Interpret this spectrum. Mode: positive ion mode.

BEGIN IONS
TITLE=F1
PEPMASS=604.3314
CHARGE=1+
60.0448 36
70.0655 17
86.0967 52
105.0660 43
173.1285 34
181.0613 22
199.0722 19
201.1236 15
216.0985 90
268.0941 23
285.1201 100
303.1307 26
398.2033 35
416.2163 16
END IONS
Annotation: Small ions: 173.1285 C8H17N2O2+, 105.0660 C3H9N2O2+, 86.0967 C5H12N+, 70.0655 C4H8N+, 60.0448 C2H6NO+. No confident formula. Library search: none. tR 3.3 min.

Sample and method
Mass spectrometer: Q Exactive
Extract: methanol-water 1:1
Material: Lettuce
Method: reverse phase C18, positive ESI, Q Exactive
Dataset: Burger ingredients common human diet
